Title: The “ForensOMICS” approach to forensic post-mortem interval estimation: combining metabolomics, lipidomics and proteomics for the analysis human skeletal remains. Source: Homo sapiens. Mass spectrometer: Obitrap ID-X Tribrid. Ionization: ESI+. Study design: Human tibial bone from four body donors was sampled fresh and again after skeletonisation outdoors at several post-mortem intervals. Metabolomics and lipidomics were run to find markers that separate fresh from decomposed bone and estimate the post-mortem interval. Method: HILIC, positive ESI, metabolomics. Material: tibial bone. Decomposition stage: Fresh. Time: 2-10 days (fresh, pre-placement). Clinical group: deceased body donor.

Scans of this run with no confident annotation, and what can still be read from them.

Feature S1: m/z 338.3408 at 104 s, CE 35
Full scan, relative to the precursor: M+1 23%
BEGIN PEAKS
mz 338.3404 abund 10000 C22H44NO+ precursor
mz 69.0695 abund 6675 C5H9+
mz 83.0851 abund 5566 C6H11+
mz 97.1007 abund 5200 C7H13+
mz 95.0850 abund 3677 C7H11+
mz 321.3140 abund 3621 C22H41O+ (NH3 lost)
mz 81.0694 abund 3616 C6H9+
mz 303.3036 abund 2861 C22H39+ (H2O + NH3 lost)
mz 71.0851 abund 2634 C5H11+
mz 121.1005 abund 2512 C9H13+
mz 111.1162 abund 2153 C8H15+
mz 111.0799 abund 2050 C7H11O+
mz 109.1007 abund 2037 C8H13+
mz 135.1162 abund 2037 C10H15+
mz 93.0694 abund 1968 C7H9+
mz 107.0849 abund 1885 C8H11+
mz 114.0907 abund 1818 C6H12NO+
mz 149.1317 abund 1718 C11H17+
mz 67.0538 abund 1689 C5H7+
mz 85.1007 abund 1534 C6H13+
mz 100.0751 abund 1483 C5H10NO+
mz 128.1063 abund 1404 C7H14NO+
mz 97.0642 abund 1326 C6H9O+
mz 125.0956 abund 1139 C8H13O+
mz 86.0595 abund 1138 C4H8NO+
mz 123.1161 abund 1115 C9H15+
mz 79.0538 abund 731 C6H7+
mz 72.0804 abund 688 C4H10N+
mz 139.1110 abund 601 C9H15O+
mz 142.1219 abund 531 C8H16NO+
mz 125.1317 abund 529 C9H17+
mz 85.0643 abund 521 C5H9O+
mz 226.2160 abund 518 C14H28NO+
mz 137.1312 abund 517 C10H17+
mz 149.0952 abund 505
mz 150.0988 abund 485
END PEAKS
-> Ion C22H44NO+, likely [M+H]+ of C22H43NO; structure open. Class: Fatty Acyls. Confidence 0.93.

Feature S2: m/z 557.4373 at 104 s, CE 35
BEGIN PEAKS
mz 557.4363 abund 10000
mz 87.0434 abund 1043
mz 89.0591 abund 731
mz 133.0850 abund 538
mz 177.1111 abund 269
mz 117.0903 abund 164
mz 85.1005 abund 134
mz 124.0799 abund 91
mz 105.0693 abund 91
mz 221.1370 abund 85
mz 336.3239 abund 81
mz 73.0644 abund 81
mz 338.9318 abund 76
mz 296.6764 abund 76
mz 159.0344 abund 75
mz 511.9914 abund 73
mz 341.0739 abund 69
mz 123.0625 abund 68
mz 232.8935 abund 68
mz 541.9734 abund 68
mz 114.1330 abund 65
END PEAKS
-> Ranked ion formulas (unconfirmed): C32H61O7+ 0.20. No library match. The spectrum may be mixed.

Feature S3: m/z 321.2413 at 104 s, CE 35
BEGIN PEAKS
mz 81.0694 abund 10000 C6H9+
mz 95.0851 abund 9092 C7H11+
mz 105.0692 abund 6685 C8H9+
mz 151.1110 abund 6665 C10H15O+
mz 93.0694 abund 6074 C7H9+
mz 175.1471 abund 6069 C13H19+
mz 107.0850 abund 5859 C8H11+
mz 273.9190 abund 4609
mz 302.8137 abund 4438
mz 133.1006 abund 4067 C10H13+
mz 283.9067 abund 4065
mz 165.1265 abund 4004 C11H17O+
mz 95.0485 abund 3875 C6H7O+
mz 67.0540 abund 3813 C5H7+
mz 178.0675 abund 3787
END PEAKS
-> Ion C20H33O3+, likely [M+H]+ of C20H32O3; structure open. Confidence 0.78.

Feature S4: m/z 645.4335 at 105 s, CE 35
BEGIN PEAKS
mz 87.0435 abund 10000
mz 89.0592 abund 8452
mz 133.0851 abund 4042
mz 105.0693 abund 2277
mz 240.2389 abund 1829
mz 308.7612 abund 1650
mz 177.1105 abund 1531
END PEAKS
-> Ranked ion formulas (unconfirmed): C38H61O8+ 0.71. The first would be C38H60O8 as [M+H]+. If C38H61O8+: fragments: 105.0693 C8H9+, 87.0435 C4H7O2+. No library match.

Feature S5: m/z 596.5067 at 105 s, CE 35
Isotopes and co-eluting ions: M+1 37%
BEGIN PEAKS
mz 89.0591 abund 10000
mz 580.4841 abund 8076
mz 133.0852 abund 3521
mz 85.1007 abund 2006 C6H13+
mz 177.1113 abund 1761
mz 327.1998 abund 1696 C14H31O8+
mz 90.0625 abund 1320
mz 328.2042 abund 1246
mz 134.0886 abund 1221
mz 385.3646 abund 735
mz 83.0851 abund 688 C6H11+
mz 342.3433 abund 630
mz 178.1149 abund 626
mz 386.3714 abund 537
mz 394.3775 abund 529
mz 519.7997 abund 515
mz 189.8620 abund 465
mz 576.5433 abund 446
mz 175.7984 abund 441
END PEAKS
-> [M+NH4]+ of C32H66O8; a weak lead is CCCCCCCCCCCCCCCCCCOCCOCCOCCOCCOCCOCCOCCO or something close to it. Class: Organooxygen compounds. Confidence 0.51.
Possible structures for C32H66O8 [M+NH4]+ (probability): CCCCCCCCCCCCCCCCCCOCCOCCOCCOCCOCCOCCOCCO 0.47; not listed 0.53

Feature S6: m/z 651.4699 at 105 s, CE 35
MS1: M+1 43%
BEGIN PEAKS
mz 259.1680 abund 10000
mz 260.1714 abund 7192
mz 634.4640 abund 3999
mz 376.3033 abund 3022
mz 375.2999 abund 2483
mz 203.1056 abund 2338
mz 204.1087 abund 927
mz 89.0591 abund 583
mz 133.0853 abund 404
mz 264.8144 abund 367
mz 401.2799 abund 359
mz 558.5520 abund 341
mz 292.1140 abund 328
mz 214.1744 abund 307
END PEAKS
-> Ranked ion formulas (unconfirmed): C33H68N2O8P+ 0.10. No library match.

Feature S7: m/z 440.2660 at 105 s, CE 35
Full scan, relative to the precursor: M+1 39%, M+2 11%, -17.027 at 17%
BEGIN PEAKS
mz 71.0851 abund 10000 C5H11+
mz 198.9897 abund 8809 C4H7O7S+
mz 180.9791 abund 6685 C4H5O6S+
mz 423.3571 abund 4724
mz 99.0071 abund 3528 C4H3O3+
mz 89.0591 abund 3328 C4H9O2+
mz 133.0851 abund 2761 C6H13O3+
mz 239.1479 abund 2532 C10H23O6+
mz 240.1513 abund 2316
mz 101.0227 abund 2291 C4H5O3+
mz 241.1515 abund 2028
mz 85.1006 abund 1169 C6H13+
mz 90.0623 abund 1137
mz 169.7931 abund 1071
mz 115.0746 abund 1012 C6H11O2+
mz 220.2313 abund 1008
mz 103.0885 abund 922
END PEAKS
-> [M+NH4]+ of C20H38O7S; best candidate, uncertain: Docusate, CCCCC(CC)COC(=O)CC(C(=O)OCC(CC)CCCC)S(=O)(=O)O. Class: Fatty Acyls. Confidence 0.55.
Possible structures for C20H38O7S [M+NH4]+ (probability): Docusate, CCCCC(CC)COC(=O)CC(C(=O)OCC(CC)CCCC)S(=O)(=O)O 0.55; 1,4-dioctoxy-1,4-dioxobutane-2-sulfonic acid, CCCCCCCCOC(=O)CC(C(=O)OCCCCCCCC)S(=O)(=O)O 0.10; 1,4-di(octan-3-yloxy)-1,4-dioxobutane-2-sulfonic acid, CCCCCC(CC)OC(=O)CC(C(=O)OC(CC)CCCCC)S(=O)(=O)O 0.09; 1,4-di(octan-2-yloxy)-1,4-dioxobutane-2-sulfonic acid, CCCCCCC(C)OC(=O)CC(C(=O)OC(C)CCCCCC)S(=O)(=O)O 0.05; 4-hexadecoxy-4-oxo-2-sulfobutanoic acid, CCCCCCCCCCCCCCCCOC(=O)CC(C(=O)O)S(=O)(=O)O 0.04; not listed 0.17

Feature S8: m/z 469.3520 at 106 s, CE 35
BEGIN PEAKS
mz 89.0592 abund 10000
mz 283.1737 abund 7728
mz 133.0852 abund 6652
mz 284.1775 abund 4950
mz 452.3652 abund 2800
mz 134.0883 abund 2531
mz 177.1113 abund 2326
mz 71.0851 abund 2257 C5H11+
mz 90.0625 abund 1680
mz 85.1007 abund 1426 C6H13+
mz 469.3494 abund 1039 C27H49O6+ precursor
mz 81.0692 abund 1035 C6H9+
mz 150.1693 abund 810
mz 209.1868 abund 791
mz 87.0437 abund 749 C4H7O2+
mz 92.1052 abund 703
END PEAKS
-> Ion formula probably C27H49O6+. This spectrum alone may not be enough to confirm it. Confidence 0.50.

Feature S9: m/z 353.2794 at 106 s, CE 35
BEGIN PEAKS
mz 211.1065 abund 10000 C10H15N2O3+
mz 336.2965 abund 9546
mz 81.0694 abund 9009 C6H9+
mz 109.1009 abund 5435 C8H13+
mz 95.0850 abund 5415 C7H11+
mz 71.0851 abund 4626 C5H11+
mz 67.0538 abund 4343 C5H7+
mz 107.0850 abund 4204 C8H11+
mz 236.2173 abund 3591
mz 93.0694 abund 3577 C7H9+
mz 217.1583 abund 3311
mz 320.1885 abund 3291
mz 165.0204 abund 3254
mz 69.0694 abund 3215 C5H9+
mz 343.9116 abund 3062
mz 110.1042 abund 3032
mz 91.9004 abund 3020
END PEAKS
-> Ion formula probably C20H37N2O3+. This scan alone may not settle the call. Confidence 0.83.

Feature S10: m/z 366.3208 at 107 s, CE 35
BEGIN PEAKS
mz 101.0592 abund 10000 C5H9O2+
mz 195.1217 abund 9375 C8H19O5+
mz 71.0851 abund 9141 C5H11+
mz 89.0592 abund 8643
mz 133.0851 abund 8125
mz 117.0903 abund 7988 C6H13O2+
mz 199.1683 abund 7544 C12H23O2+
mz 85.1008 abund 5381 C6H13+
mz 303.8130 abund 4216
mz 197.9978 abund 3950
mz 186.0226 abund 3582
mz 225.7498 abund 3557
mz 176.9729 abund 3262
END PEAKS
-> Ion formula probably C19H44NO5+. This scan alone may not settle the call. Confidence 0.79. The spectrum may be mixed.

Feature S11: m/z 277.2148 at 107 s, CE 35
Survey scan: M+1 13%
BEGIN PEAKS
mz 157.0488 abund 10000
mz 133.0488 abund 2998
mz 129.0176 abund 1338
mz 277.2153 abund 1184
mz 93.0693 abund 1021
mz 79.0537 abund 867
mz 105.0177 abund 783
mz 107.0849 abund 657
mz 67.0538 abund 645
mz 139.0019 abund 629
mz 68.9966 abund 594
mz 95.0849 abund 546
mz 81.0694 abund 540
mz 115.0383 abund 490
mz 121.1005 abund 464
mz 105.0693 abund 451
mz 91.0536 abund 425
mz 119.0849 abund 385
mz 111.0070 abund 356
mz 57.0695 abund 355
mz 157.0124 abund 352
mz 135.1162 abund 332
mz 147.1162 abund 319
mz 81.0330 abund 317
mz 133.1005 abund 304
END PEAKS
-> The ion is C18H29O2+. Some main peaks are unassigned, so the spectrum may be mixed.

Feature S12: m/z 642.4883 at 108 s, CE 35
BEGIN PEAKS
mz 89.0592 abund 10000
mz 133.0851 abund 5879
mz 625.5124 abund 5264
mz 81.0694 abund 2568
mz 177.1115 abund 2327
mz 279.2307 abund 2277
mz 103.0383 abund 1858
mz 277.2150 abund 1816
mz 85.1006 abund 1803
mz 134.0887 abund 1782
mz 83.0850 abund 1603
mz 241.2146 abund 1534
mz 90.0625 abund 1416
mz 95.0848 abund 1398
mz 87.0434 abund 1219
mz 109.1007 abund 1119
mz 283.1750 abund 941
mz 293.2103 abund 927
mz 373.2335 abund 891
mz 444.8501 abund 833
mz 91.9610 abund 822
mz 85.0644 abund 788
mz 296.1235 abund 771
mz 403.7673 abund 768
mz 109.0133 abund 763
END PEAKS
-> No formula scored well. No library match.

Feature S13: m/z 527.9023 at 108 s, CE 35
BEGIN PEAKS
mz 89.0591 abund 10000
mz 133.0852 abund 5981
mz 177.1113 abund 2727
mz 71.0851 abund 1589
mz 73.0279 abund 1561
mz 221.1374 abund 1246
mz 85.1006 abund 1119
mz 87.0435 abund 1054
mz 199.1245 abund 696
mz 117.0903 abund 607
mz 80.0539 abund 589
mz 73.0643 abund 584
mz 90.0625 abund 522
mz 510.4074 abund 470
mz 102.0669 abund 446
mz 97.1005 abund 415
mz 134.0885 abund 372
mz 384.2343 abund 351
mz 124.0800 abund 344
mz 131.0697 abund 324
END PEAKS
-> No formula scored well. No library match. The spectrum may be mixed.

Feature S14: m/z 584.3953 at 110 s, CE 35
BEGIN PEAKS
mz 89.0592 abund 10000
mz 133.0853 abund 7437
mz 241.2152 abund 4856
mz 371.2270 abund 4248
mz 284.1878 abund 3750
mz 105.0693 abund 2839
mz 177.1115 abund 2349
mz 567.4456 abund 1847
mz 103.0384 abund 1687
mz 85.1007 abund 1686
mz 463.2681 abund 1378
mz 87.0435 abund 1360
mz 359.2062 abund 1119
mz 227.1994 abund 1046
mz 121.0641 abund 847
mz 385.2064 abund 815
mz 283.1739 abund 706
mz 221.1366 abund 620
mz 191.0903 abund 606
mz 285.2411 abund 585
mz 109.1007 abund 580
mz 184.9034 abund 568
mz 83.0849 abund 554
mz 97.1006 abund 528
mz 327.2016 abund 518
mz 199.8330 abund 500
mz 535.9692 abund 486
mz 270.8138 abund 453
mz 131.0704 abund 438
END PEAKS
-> No formula scored well. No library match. The spectrum may be mixed.

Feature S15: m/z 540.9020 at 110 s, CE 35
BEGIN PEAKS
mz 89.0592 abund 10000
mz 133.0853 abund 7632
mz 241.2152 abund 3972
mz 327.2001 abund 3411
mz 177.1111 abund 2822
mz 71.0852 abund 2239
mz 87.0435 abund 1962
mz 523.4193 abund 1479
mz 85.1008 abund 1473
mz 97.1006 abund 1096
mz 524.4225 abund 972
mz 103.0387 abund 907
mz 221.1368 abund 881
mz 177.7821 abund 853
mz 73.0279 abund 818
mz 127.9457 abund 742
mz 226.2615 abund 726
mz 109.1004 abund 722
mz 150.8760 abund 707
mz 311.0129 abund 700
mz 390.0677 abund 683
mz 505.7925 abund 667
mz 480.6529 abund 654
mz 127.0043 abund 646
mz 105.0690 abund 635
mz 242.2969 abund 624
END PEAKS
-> Likely multiply charged ion. Another ion of the same compound would help confirm this. Confidence 0.90. The spectrum may be mixed.
